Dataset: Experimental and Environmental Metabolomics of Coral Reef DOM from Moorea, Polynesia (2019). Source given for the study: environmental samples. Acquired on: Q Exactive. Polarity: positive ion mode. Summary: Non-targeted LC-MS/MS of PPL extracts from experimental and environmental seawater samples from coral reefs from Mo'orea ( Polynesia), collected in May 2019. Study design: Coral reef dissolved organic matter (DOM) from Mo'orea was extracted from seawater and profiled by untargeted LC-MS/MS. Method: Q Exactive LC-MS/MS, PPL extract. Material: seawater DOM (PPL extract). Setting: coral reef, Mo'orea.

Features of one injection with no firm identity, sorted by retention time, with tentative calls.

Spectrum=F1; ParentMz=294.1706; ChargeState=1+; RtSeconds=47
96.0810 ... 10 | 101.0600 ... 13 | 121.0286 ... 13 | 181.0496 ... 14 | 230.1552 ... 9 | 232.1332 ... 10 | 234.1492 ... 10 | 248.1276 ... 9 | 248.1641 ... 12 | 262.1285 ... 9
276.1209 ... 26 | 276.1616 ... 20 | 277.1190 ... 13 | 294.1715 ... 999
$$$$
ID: Tentative composition C16H24NO4+.
Peak formulas, by exact mass: 294.1715 C16H24NO4+ precursor; 248.1641 C15H22NO2+ (loss of CH2O2); 248.1276 C14H18NO3+ (loss of C2H6O); 234.1492 C14H20NO2+ (loss of C2H4O2); 232.1332 C14H18NO2+ (loss of C2H6O2); 230.1552 C15H20NO+ (loss of CH2O2 + H2O); 181.0496 C9H9O4+; 121.0286 C7H5O2+; 101.0600 C5H9O2+; 96.0810 C6H10N+

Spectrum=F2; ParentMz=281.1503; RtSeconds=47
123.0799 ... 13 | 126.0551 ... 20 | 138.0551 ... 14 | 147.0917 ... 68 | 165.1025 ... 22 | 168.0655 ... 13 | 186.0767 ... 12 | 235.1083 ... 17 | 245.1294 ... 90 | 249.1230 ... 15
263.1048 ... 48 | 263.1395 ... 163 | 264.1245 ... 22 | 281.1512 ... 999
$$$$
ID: Tentative composition C14H21N2O4+.
Peak formulas, by exact mass: 281.1512 C14H21N2O4+ precursor; 263.1395 C14H19N2O3+ (loss of H2O); 249.1230 C13H17N2O3+ (loss of CH4O); 245.1294 C14H17N2O2+ (loss of 2 H2O); 235.1083 C12H15N2O3+ (loss of C2H6O); 186.0767 C8H12NO4+ (loss of C6H9N); 168.0655 C8H10NO3+; 165.1025 C9H13N2O+; 147.0917 C9H11N2+; 138.0551 C7H8NO2+; 126.0551 C6H8NO2+; 123.0799 C8H11O+

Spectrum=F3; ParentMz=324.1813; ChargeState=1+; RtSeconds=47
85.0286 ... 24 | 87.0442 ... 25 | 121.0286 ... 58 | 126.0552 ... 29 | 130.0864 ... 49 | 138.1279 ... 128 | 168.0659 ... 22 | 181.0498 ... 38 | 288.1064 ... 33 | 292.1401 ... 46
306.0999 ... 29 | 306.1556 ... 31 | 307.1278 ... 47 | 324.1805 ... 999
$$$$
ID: Tentative composition C17H26NO5+. A better scan would help confirm this.
Peak formulas, by exact mass: 324.1805 C17H26NO5+ precursor; 181.0498 C9H9O4+; 168.0659 C8H10NO3+; 121.0286 C7H5O2+; 87.0442 C4H7O2+; 85.0286 C4H5O2+

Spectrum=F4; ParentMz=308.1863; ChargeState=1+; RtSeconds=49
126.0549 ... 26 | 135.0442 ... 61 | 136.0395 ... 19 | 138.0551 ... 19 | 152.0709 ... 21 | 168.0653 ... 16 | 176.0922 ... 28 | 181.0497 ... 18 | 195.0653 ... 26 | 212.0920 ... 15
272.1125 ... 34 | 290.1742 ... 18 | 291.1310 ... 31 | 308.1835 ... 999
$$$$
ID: Low-mass fragments fit 168.0653 C8H10NO3+, 152.0709 C8H10NO2+, 138.0551 C7H8NO2+, 126.0549 C6H8NO2+. No formula scored well. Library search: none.

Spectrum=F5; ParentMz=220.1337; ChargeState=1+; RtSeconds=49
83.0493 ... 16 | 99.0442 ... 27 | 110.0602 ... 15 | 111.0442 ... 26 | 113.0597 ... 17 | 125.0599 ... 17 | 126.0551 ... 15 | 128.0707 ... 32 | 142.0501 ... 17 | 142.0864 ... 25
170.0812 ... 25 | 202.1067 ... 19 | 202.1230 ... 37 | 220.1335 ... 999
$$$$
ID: Ion C13H18NO2+, likely [M+H]+ of C13H17NO2; structure open.
Peak formulas, by exact mass: 220.1335 C13H18NO2+ precursor; 202.1230 C13H16NO+ (loss of H2O); 142.0864 C7H12NO2+ (loss of C6H6); 128.0707 C6H10NO2+ (loss of C7H8); 126.0551 C6H8NO2+ (loss of C7H10); 125.0599 C7H9O2+ (loss of C6H9N); 113.0597 C6H9O2+; 111.0442 C6H7O2+; 110.0602 C6H8NO+; 99.0442 C5H7O2+; 83.0493 C5H7O+

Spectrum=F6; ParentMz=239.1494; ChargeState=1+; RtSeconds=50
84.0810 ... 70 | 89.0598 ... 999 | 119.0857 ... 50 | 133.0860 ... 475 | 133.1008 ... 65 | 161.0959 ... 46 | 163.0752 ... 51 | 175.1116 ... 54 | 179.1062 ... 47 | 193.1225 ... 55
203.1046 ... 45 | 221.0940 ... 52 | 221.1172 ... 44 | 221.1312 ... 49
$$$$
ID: Low-mass fragments fit 133.0860 C6H13O3+, 89.0598 C4H9O2+, 84.0810 C5H10N+. Ranked ion formulas (unconfirmed): C10H23O6+, score 0.46. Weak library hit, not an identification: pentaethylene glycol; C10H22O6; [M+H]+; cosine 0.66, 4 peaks.

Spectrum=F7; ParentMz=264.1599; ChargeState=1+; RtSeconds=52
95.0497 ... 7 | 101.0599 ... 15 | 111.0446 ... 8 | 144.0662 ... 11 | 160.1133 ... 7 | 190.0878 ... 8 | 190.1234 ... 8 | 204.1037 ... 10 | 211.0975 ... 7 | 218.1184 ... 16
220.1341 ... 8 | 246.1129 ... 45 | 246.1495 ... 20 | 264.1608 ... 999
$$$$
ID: Composition C15H22NO3+; not identified further.
Peak formulas, by exact mass: 264.1608 C15H22NO3+ precursor; 246.1495 C15H20NO2+ (loss of H2O); 220.1341 C13H18NO2+ (loss of C2H4O); 218.1184 C13H16NO2+ (loss of C2H6O); 190.1234 C12H16NO+ (loss of C3H6O2); 144.0662 C6H10NO3+; 111.0446 C6H7O2+; 101.0599 C5H9O2+; 95.0497 C6H7O+

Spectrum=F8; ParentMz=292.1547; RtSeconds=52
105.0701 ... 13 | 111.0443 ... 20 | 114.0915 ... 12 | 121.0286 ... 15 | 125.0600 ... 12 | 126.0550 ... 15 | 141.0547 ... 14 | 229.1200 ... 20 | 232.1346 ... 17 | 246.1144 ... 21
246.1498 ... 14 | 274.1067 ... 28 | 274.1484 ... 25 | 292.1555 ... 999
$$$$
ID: Tentative composition C16H22NO4+.
Peak formulas, by exact mass: 292.1555 C16H22NO4+ precursor; 246.1498 C15H20NO2+ (loss of CH2O2); 141.0547 C7H9O3+; 126.0550 C6H8NO2+; 125.0600 C7H9O2+; 121.0286 C7H5O2+; 114.0915 C6H12NO+; 111.0443 C6H7O2+; 105.0701 C8H9+

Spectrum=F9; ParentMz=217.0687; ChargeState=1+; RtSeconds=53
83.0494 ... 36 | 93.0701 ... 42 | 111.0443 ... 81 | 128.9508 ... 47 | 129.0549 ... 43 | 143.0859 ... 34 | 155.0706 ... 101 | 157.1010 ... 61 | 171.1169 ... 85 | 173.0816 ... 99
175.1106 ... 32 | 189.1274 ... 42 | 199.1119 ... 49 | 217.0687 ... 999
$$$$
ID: Tentative composition C7H14NaO6+. A better scan would help confirm this.

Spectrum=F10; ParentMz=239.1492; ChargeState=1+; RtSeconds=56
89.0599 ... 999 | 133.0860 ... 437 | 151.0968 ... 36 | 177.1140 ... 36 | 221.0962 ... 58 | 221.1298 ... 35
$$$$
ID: [M+H]+ of C10H22O6, probably pentaethylene glycol, OCCOCCOCCOCCOCCO. Class: Organooxygen compounds.
Peak formulas, by exact mass: 133.0860 C6H13O3+ (*CCOCCOCCO); 89.0599 C4H9O2+ (*CCOCCO)
Ranked candidates for C10H22O6 [M+H]+: pentaethylene glycol, OCCOCCOCCOCCOCCO: 81%; none of these: 19%

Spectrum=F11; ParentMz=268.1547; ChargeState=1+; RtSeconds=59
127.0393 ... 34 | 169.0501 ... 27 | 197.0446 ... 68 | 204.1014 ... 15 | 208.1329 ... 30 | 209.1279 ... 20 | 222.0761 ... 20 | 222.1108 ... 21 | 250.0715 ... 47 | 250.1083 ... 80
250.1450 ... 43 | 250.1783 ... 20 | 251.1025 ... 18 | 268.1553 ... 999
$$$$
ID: Tentative composition C14H22NO4+.

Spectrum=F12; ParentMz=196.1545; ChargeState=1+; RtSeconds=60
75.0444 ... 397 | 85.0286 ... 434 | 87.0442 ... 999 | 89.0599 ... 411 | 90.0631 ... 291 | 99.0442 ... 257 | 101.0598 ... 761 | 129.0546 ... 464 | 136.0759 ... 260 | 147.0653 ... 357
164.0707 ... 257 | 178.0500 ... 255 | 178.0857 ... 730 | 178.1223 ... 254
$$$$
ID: Tentative composition C8H22NO4+.

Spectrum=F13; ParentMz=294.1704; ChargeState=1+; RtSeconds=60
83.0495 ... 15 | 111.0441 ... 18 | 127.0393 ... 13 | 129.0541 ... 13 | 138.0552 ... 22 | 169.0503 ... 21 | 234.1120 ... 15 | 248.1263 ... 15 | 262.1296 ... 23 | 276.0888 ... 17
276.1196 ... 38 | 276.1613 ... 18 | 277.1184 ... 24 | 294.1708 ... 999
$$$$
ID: Tentative composition C16H24NO4+.
Peak formulas, by exact mass: 294.1708 C16H24NO4+ precursor; 234.1120 C13H16NO3+ (loss of C3H8O); 169.0503 C8H9O4+; 138.0552 C7H8NO2+; 129.0541 C6H9O3+; 127.0393 C6H7O3+; 111.0441 C6H7O2+; 83.0495 C5H7O+

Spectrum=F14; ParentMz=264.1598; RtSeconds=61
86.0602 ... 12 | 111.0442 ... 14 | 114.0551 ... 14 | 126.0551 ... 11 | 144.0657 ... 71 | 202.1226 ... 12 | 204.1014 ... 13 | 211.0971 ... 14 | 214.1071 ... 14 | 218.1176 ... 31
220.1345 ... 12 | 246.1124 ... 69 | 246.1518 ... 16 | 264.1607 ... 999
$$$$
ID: Tentative composition C15H22NO3+.
Peak formulas, by exact mass: 264.1607 C15H22NO3+ precursor; 218.1176 C13H16NO2+ (loss of C2H6O); 204.1014 C12H14NO2+ (loss of C3H8O); 202.1226 C13H16NO+ (loss of C2H6O2); 144.0657 C6H10NO3+; 126.0551 C6H8NO2+; 114.0551 C5H8NO2+; 111.0442 C6H7O2+; 86.0602 C4H8NO+

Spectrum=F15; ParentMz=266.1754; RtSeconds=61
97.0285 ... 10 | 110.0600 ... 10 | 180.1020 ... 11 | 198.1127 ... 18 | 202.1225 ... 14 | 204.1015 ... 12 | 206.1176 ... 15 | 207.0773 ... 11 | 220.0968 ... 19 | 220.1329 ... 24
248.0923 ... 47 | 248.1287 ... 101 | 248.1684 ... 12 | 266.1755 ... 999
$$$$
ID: Composition C15H24NO3+; not identified further. A better scan would help confirm this.
